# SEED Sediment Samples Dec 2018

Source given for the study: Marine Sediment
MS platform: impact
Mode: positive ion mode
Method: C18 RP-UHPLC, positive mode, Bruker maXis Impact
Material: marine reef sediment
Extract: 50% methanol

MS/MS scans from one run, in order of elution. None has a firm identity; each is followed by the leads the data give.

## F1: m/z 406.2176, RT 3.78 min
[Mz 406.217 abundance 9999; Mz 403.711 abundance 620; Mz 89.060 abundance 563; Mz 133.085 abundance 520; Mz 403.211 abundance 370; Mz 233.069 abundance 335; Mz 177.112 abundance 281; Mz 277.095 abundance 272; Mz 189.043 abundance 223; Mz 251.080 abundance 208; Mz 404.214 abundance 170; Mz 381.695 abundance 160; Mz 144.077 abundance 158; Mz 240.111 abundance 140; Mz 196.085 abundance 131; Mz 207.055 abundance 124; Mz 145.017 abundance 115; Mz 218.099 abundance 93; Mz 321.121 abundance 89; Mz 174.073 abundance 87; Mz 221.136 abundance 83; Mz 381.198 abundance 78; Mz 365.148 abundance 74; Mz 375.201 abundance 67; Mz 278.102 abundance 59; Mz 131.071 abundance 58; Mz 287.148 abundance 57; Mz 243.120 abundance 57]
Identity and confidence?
By mass alone: 133.085 C6H13O3+, 89.060 C4H9O2+. Commonly read as 133.085 (polyethylene glycol unit), 89.060 (polyethylene glycol unit), though other structures fit.

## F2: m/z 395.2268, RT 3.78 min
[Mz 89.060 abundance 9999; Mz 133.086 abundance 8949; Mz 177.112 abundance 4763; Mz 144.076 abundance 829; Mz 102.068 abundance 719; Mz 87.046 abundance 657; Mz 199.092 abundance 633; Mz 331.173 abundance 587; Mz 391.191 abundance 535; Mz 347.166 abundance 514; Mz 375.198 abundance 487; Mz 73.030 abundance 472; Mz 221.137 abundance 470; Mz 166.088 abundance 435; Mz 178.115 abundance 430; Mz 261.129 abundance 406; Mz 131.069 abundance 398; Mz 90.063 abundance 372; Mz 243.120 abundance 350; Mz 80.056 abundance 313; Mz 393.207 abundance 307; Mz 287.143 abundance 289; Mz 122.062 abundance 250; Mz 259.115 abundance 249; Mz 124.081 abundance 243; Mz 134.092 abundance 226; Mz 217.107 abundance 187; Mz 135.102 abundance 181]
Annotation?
Probably not a sample metabolite as such: magnesium adduct ion, MgC18H33N3O5+. (p = 0.52)

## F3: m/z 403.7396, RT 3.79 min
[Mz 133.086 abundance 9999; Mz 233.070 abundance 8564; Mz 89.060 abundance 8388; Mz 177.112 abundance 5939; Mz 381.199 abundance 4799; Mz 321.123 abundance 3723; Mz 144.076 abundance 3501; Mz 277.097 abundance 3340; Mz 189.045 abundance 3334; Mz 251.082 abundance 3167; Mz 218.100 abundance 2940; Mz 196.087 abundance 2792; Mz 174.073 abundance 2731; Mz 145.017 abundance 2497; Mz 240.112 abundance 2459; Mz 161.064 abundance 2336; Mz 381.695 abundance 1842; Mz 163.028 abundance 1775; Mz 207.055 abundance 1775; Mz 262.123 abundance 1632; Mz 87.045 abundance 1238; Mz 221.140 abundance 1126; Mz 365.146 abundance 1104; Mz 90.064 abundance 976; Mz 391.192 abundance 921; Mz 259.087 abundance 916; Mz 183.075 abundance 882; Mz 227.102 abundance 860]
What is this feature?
By mass alone: 133.086 C6H13O3+, 89.060 C4H9O2+. Commonly read as 133.086 (polyethylene glycol unit), 89.060 (polyethylene glycol unit), though other structures fit.

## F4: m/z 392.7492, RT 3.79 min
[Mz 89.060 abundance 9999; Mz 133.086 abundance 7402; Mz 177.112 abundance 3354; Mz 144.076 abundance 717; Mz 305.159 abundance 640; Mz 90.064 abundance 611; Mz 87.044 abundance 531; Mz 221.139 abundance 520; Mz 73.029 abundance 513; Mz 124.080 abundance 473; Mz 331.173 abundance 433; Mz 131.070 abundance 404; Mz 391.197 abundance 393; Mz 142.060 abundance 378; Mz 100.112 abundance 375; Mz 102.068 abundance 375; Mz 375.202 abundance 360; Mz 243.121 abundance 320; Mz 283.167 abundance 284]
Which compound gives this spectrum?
By mass alone: 144.076 C5H10N3O2+, 133.086 C6H13O3+, 89.060 C4H9O2+. Commonly read as 133.086 (polyethylene glycol unit), 89.060 (polyethylene glycol unit), though other structures fit.

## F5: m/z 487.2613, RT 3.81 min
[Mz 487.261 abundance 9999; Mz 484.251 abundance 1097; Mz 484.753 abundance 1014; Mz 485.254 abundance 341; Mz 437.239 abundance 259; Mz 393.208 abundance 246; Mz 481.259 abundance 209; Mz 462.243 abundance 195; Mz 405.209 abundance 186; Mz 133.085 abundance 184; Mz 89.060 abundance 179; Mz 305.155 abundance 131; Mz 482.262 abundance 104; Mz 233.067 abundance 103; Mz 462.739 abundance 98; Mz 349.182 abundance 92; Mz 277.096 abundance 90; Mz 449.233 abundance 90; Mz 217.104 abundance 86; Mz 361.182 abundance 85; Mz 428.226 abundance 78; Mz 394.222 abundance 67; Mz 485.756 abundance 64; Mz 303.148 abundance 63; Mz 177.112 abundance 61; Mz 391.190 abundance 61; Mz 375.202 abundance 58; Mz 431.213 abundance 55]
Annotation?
By mass alone: 133.085 C6H13O3+, 89.060 C4H9O2+. Commonly read as 133.085 (polyethylene glycol unit), 89.060 (polyethylene glycol unit), though other structures fit.

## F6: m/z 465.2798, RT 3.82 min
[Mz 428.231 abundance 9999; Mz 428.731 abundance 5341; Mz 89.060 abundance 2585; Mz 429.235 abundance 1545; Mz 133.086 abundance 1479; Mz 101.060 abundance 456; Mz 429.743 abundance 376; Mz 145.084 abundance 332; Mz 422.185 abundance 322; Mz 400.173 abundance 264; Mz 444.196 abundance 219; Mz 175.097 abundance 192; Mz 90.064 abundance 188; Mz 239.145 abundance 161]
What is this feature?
By mass alone: 133.086 C6H13O3+, 89.060 C4H9O2+. Commonly read as 89.060 (polyethylene glycol unit), though other structures fit.

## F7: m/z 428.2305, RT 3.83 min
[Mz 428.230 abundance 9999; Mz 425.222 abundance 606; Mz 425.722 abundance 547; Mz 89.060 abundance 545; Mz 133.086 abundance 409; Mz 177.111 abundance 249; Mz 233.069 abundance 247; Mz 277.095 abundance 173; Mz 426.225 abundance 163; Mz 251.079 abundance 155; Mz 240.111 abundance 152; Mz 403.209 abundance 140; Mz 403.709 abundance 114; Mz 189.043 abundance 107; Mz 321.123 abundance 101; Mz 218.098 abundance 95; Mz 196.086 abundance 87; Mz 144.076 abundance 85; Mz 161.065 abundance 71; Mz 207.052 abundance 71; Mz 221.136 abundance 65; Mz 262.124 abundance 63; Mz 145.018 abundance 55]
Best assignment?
By mass alone: 133.086 C6H13O3+, 89.060 C4H9O2+. Commonly read as 133.086 (polyethylene glycol unit), 89.060 (polyethylene glycol unit), though other structures fit.

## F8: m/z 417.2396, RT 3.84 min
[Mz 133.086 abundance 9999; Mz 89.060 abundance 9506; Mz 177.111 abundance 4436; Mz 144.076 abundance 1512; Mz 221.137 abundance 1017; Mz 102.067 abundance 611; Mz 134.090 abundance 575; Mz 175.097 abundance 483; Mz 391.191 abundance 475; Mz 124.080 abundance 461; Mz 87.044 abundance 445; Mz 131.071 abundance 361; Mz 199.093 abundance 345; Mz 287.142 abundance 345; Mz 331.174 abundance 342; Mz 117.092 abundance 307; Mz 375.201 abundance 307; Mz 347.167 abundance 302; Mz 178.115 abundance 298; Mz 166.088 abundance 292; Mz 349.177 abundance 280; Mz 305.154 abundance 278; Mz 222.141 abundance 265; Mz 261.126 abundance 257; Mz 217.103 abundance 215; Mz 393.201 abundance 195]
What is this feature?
Probably not a sample metabolite as such: magnesium adduct ion, MgC13H37N4O9+. (p = 0.59)
